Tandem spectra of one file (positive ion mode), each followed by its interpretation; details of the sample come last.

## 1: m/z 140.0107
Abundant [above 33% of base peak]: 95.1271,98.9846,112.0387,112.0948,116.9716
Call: Ion formula probably C2H7NO4P+. Eluted at 11.0 min. Collision energy 40.

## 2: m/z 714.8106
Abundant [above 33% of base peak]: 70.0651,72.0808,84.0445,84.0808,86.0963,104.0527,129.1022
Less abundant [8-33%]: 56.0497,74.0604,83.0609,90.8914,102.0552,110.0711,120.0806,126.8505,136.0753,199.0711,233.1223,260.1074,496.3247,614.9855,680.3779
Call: Low-mass fragments fit 136.0753 C8H10NO+, 129.1022 C6H13N2O+, 120.0806 C8H10N+, 110.0711 C5H8N3+, 102.0552 C4H8NO2+, 86.0963 C5H12N+, 84.0808 C5H10N+, 84.0445 C4H6NO+, 83.0609 C4H7N2+, 74.0604 C3H8NO+, 72.0808 C4H10N+, 70.0651 C4H8N+, 56.0497 C3H6N+. No formula scored well. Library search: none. Eluted at 11.0 min. Collision energy 40.

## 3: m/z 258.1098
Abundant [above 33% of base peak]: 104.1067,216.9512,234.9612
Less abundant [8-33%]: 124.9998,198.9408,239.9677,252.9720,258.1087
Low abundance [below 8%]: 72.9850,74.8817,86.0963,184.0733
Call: Ion formula C8H21NO6P+; adduct and structure open. Some main peaks are unassigned, so the spectrum may be mixed. Eluted at 11.1 min. Collision energy 40.

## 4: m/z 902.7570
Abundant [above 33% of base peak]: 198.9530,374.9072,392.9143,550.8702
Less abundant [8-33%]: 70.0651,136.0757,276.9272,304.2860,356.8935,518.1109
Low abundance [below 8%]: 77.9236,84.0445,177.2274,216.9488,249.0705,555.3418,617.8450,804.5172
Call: Low-mass fragments fit 136.0757 C8H10NO+, 84.0445 C4H6NO+, 70.0651 C4H8N+. No formula scored well. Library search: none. Eluted at 11.1 min. Collision energy 40.

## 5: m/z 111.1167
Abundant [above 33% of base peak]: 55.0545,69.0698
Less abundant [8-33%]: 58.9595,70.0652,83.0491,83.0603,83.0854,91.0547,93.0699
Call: Mass differences fit C2H4 to 83.0854, C3H6 to 69.0698, C4H8 to 55.0545. Low-mass fragments fit 83.0854 C6H11+, 69.0698 C5H9+, 55.0545 C4H7+. No formula scored well. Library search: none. Eluted at 11.1 min. Collision energy 40.

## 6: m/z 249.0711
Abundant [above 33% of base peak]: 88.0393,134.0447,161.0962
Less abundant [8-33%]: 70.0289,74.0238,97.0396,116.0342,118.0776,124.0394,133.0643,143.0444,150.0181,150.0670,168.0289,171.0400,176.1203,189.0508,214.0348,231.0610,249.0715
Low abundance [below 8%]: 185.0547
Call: Ion formula C8H13N2O7+; adduct and structure open. Likely class: Carboxylic acids and derivatives. Eluted at 11.1 min. Collision energy 40.
Peaks:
  249.0715 precursor
  231.0610 C8H11N2O6+
  214.0348 C8H8NO6+
  189.0508 C6H9N2O5+
  185.0547 C7H9N2O4+
  171.0400 C6H7N2O4+
  168.0289 C7H6NO4+
  150.0181 C7H4NO3+
  143.0444 C5H7N2O3+
  134.0447 C4H8NO4+
  124.0394 C6H6NO2+
  116.0342 C4H6NO3+
  97.0396 C4H5N2O+
  88.0393 C3H6NO2+
  74.0238 C2H4NO2+
  70.0289 C3H4NO+

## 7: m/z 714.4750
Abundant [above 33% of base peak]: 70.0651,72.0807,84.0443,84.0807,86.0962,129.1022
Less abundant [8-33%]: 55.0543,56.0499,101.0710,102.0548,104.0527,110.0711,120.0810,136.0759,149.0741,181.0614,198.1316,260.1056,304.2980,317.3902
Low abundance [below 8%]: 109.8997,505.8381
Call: Low-mass fragments fit 136.0759 C8H10NO+, 129.1022 C6H13N2O+, 120.0810 C8H10N+, 110.0711 C5H8N3+, 102.0548 C4H8NO2+, 101.0710 C4H9N2O+, 86.0962 C5H12N+, 84.0807 C5H10N+, 84.0443 C4H6NO+, 72.0807 C4H10N+, 70.0651 C4H8N+, 56.0499 C3H6N+, 55.0543 C4H7+. No formula scored well. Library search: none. The spectrum may be mixed. Eluted at 11.2 min. Collision energy 40.

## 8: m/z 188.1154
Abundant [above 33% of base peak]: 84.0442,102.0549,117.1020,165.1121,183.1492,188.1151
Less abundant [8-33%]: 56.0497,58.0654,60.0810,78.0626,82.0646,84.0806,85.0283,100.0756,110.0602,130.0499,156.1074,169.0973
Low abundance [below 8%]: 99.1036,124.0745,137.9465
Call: Low-mass fragments fit 130.0499 C5H8NO3+, 117.1020 C5H13N2O+, 84.0806 C5H10N+, 82.0646 C5H8N+, 60.0810 C3H10N+, 58.0654 C3H8N+, 56.0497 C3H6N+. No formula scored well. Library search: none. Eluted at 11.2 min. Collision energy 40.

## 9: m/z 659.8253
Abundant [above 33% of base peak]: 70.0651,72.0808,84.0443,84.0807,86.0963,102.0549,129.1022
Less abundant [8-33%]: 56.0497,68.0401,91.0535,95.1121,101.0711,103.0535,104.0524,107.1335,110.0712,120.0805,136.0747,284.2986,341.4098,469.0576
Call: Low-mass fragments fit 129.1022 C6H13N2O+, 120.0805 C8H10N+, 110.0712 C5H8N3+, 102.0549 C4H8NO2+, 101.0711 C4H9N2O+, 86.0963 C5H12N+, 84.0807 C5H10N+, 84.0443 C4H6NO+, 72.0808 C4H10N+, 70.0651 C4H8N+, 56.0497 C3H6N+. No formula scored well. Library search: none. The spectrum may be mixed. Eluted at 11.2 min. Collision energy 40.

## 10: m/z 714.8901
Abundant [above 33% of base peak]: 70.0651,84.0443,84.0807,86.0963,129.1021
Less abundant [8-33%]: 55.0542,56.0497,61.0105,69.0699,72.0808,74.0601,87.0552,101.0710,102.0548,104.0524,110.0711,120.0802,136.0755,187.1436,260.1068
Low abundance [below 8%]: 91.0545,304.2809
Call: Low-mass fragments fit 136.0755 C8H10NO+, 129.1021 C6H13N2O+, 120.0802 C8H10N+, 110.0711 C5H8N3+, 102.0548 C4H8NO2+, 101.0710 C4H9N2O+, 91.0545 C7H7+, 87.0552 C3H7N2O+, 86.0963 C5H12N+, 84.0807 C5H10N+, 84.0443 C4H6NO+, 74.0601 C3H8NO+, 72.0808 C4H10N+, 70.0651 C4H8N+, 69.0699 C5H9+, 56.0497 C3H6N+, 55.0542 C4H7+. No formula scored well. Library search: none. The spectrum may be mixed. Eluted at 11.2 min. Collision energy 40.

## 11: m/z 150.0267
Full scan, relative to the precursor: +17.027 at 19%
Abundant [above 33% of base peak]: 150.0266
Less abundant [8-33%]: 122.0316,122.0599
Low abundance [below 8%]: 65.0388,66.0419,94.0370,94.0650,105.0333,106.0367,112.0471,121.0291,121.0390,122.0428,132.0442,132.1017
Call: Mass differences fit CO to 122.0316. No formula scored well. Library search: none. Eluted at 11.2 min. Collision energy 40.

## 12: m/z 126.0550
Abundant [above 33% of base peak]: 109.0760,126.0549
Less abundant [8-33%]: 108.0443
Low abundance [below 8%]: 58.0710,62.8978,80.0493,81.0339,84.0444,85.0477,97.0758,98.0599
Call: Ion formula probably C6H8NO2+. The call may need more than this one scan. The spectrum may be mixed. Eluted at 11.3 min. Collision energy 40.

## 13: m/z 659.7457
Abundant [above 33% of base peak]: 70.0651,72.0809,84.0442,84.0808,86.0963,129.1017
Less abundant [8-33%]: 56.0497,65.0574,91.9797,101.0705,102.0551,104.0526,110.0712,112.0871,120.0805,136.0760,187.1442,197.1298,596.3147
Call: Low-mass fragments fit 136.0760 C8H10NO+, 120.0805 C8H10N+, 112.0871 C5H10N3+, 110.0712 C5H8N3+, 102.0551 C4H8NO2+, 101.0705 C4H9N2O+, 86.0963 C5H12N+, 84.0808 C5H10N+, 84.0442 C4H6NO+, 72.0809 C4H10N+, 70.0651 C4H8N+, 56.0497 C3H6N+. No formula scored well. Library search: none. Eluted at 11.3 min. Collision energy 40.

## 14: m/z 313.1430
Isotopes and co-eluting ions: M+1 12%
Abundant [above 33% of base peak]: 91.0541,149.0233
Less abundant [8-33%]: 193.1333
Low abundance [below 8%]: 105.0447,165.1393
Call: Likely Benzyl butyl phthalate, CCCCOC(=O)c1ccccc1C(=O)OCc1ccccc1 or a close isomer (C19H20O4, [M+H]+). Likely class: Benzene and substituted derivatives. Eluted at 11.3 min. Collision energy 40.
Peaks:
  149.0233 C8H5O3+
  91.0541 C7H7+
Structure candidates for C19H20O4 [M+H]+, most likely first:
  Benzyl butyl phthalate, CCCCOC(=O)c1ccccc1C(=O)OCc1ccccc1: 86%
  not listed: 14%

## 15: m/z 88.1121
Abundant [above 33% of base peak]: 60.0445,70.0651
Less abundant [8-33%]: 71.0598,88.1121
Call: Ion formula C5H14N+; adduct and structure open. The spectrum may be mixed. Eluted at 11.3 min. Collision energy 40.

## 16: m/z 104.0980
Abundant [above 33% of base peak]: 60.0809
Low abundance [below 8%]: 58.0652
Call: Ion formula probably C5H12NO+. The selected precursor is its M+2 isotope peak. The spectrum may be mixed. Eluted at 11.3 min. Collision energy 40.

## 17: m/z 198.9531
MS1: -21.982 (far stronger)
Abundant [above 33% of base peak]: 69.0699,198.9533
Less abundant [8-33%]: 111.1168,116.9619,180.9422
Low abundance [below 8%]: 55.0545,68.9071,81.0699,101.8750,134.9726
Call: Ion formula CH6NaO6P2+; adduct and structure open. Eluted at 11.3 min. Collision energy 40.

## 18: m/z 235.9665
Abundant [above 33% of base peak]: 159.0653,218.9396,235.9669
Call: Likely inorganic or metal-containing ion. The spectrum may be mixed. Eluted at 11.4 min. Collision energy 40.

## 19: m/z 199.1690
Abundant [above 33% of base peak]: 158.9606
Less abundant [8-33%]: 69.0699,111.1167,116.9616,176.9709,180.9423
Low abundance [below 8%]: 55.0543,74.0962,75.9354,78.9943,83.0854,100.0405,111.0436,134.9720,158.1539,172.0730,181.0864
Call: C12H23O2+; most likely C12H22O2 as [M+H]+. No structure assigned. Some main peaks are unassigned, so the spectrum may be mixed. The spectrum may be mixed. Eluted at 11.4 min. Collision energy 40.

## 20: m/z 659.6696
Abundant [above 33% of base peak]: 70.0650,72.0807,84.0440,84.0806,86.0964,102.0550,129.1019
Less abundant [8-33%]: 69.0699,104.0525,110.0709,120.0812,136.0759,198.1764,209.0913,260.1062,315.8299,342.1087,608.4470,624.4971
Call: Low-mass fragments fit 136.0759 C8H10NO+, 129.1019 C6H13N2O+, 120.0812 C8H10N+, 110.0709 C5H8N3+, 102.0550 C4H8NO2+, 86.0964 C5H12N+, 84.0806 C5H10N+, 84.0440 C4H6NO+, 72.0807 C4H10N+, 70.0650 C4H8N+, 69.0699 C5H9+. No formula scored well. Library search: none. Eluted at 11.4 min. Collision energy 40.

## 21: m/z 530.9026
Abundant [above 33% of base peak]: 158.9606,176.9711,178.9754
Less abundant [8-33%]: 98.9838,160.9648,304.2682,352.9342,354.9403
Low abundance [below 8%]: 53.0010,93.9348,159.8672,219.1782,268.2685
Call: Likely inorganic or metal-containing ion. Eluted at 11.4 min. Collision energy 40.

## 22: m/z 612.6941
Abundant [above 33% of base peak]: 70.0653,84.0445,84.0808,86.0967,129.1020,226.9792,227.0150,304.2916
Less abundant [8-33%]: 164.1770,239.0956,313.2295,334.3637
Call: Low-mass fragments fit 129.1020 C6H13N2O+, 86.0967 C5H12N+, 84.0808 C5H10N+, 84.0445 C4H6NO+, 70.0653 C4H8N+. No formula scored well. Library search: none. Eluted at 11.4 min. Collision energy 40.

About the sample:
Acquired on: Thermo Q Exactive HF-X Orbitrap
Method: data-dependent MS/MS, positive mode
Run type: pooled QC
This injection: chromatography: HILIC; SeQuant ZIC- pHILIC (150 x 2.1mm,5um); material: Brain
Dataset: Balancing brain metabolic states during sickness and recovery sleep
